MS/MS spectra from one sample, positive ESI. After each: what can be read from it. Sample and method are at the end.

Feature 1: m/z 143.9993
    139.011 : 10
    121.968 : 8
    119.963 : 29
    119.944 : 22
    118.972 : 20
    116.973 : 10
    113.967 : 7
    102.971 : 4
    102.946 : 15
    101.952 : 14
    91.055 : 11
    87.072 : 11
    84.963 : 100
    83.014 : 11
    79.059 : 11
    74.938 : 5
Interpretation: Likely inorganic or metal-containing ion. A better scan would help confirm this. RT = 9.4 min

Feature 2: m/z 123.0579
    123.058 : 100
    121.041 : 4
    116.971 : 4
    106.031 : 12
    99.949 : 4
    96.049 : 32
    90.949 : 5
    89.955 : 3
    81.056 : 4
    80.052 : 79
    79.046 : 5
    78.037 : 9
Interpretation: Losses from the precursor: NH3 to 106.031, HNCO to 80.052, CH3NO to 78.037. RT = 9.5 min

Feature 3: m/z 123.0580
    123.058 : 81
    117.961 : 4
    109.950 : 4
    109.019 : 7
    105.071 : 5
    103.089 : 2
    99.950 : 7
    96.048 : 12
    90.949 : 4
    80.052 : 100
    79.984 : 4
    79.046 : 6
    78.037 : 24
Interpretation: Losses from the precursor: HCN to 96.048, HNCO to 80.052, CH3NO to 78.037. RT = 9.5 min

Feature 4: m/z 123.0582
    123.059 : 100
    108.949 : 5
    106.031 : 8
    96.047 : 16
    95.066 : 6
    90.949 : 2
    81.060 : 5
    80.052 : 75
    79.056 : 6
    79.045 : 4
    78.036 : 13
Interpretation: Losses from the precursor: NH3 to 106.031, HCN to 96.047, HNCO to 80.052, CH3NO to 78.036. RT = 9.5 min

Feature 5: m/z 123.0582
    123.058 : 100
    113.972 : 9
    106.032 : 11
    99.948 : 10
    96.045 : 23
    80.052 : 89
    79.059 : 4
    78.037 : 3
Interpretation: Losses from the precursor: NH3 to 106.032, HNCO to 80.052. Small ions: 96.045 C5H6NO+. RT = 9.5 min

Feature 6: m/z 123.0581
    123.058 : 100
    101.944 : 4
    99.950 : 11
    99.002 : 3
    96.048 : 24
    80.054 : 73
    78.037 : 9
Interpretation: Losses from the precursor: HCN to 96.048, CH3NO to 78.037. RT = 9.6 min

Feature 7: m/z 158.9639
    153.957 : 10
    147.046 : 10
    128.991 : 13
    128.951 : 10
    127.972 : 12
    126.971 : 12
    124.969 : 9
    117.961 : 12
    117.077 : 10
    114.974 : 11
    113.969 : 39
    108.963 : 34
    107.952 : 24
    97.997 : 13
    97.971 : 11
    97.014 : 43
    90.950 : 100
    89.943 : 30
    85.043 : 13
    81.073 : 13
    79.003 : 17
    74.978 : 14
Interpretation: Likely inorganic or metal-containing ion. A better scan would help confirm this. RT = 9.6 min

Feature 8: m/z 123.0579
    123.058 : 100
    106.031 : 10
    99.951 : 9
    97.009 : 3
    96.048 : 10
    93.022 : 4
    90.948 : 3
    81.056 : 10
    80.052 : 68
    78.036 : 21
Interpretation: Losses from the precursor: NH3 to 106.031, HCN to 96.048, HNCO to 80.052, CH3NO to 78.036. RT = 9.6 min

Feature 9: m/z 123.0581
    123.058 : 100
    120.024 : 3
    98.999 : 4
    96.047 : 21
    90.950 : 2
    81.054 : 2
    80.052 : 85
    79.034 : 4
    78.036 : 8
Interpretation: Losses from the precursor: HCN to 96.047, HNCO to 80.052. RT = 9.6 min

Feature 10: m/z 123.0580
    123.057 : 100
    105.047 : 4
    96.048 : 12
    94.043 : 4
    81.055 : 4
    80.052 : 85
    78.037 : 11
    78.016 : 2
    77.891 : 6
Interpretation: Losses from the precursor: HCN to 96.048, HNCO to 80.052, CH3NO to 78.037. RT = 9.6 min

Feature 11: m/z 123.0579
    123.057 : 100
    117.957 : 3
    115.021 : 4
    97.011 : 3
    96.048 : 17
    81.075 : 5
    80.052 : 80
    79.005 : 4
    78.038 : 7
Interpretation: Losses from the precursor: HCN to 96.048, HNCO to 80.052. RT = 9.7 min

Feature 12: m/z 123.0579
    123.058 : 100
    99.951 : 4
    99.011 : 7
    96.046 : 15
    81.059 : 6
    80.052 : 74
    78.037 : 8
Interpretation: Losses from the precursor: HCN to 96.046, HNCO to 80.052, CH3NO to 78.037. RT = 9.7 min

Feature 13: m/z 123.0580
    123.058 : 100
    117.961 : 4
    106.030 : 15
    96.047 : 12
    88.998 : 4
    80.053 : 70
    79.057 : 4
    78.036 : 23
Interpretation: Losses from the precursor: HCN to 96.047, HNCO to 80.053, CH3NO to 78.036. RT = 9.7 min

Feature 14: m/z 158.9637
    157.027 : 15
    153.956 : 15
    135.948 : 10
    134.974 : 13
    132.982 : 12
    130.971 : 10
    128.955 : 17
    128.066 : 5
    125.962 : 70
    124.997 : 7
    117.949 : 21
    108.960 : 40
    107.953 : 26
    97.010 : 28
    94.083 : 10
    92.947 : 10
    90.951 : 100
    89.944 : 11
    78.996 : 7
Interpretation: Likely inorganic or metal-containing ion. RT = 9.7 min

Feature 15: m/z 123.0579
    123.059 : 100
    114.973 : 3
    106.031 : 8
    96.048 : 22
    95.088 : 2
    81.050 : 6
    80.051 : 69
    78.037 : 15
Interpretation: Losses from the precursor: NH3 to 106.031, HCN to 96.048, HNCO to 80.051, CH3NO to 78.037. RT = 9.7 min

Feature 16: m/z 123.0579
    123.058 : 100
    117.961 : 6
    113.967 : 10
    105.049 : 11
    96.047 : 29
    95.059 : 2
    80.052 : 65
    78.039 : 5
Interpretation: Losses from the precursor: HCN to 96.047, HNCO to 80.052. RT = 9.7 min

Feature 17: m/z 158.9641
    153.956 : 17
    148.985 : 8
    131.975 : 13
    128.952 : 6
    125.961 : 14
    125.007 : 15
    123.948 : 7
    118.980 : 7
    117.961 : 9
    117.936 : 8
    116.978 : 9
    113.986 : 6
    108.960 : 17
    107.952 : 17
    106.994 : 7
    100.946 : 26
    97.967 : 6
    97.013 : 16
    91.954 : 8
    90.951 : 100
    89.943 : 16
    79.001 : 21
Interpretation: Likely inorganic or metal-containing ion. RT = 9.7 min

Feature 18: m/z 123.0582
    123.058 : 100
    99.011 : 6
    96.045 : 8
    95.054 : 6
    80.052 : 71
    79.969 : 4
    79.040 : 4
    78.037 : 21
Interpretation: Losses from the precursor: HNCO to 80.052, CH3NO to 78.037. RT = 9.7 min

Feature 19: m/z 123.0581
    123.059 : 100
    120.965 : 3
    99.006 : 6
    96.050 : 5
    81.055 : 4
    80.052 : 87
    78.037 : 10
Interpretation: Losses from the precursor: HNCO to 80.052, CH3NO to 78.037. RT = 9.8 min

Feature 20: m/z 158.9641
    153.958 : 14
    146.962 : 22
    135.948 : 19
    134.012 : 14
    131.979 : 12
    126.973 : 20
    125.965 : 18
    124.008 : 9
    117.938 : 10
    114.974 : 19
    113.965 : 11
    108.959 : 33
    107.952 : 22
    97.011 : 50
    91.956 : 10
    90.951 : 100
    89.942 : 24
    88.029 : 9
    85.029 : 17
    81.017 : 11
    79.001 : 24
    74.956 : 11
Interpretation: Likely inorganic or metal-containing ion. A better scan would help confirm this. RT = 9.8 min

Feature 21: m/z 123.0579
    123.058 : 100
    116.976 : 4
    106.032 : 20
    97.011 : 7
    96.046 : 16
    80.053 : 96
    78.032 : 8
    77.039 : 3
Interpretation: Losses from the precursor: NH3 to 106.032, HCN to 96.046, HNCO to 80.053. RT = 9.8 min

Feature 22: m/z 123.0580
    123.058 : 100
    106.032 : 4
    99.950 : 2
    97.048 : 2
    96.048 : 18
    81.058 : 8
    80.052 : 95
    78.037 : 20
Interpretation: Losses from the precursor: HCN to 96.048, HNCO to 80.052, CH3NO to 78.037. RT = 9.8 min

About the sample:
Mass spectrometer: maXis
Preparation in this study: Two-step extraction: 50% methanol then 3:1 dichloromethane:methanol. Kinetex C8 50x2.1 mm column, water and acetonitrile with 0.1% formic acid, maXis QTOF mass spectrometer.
Sample: run type: pooled QC
Dataset: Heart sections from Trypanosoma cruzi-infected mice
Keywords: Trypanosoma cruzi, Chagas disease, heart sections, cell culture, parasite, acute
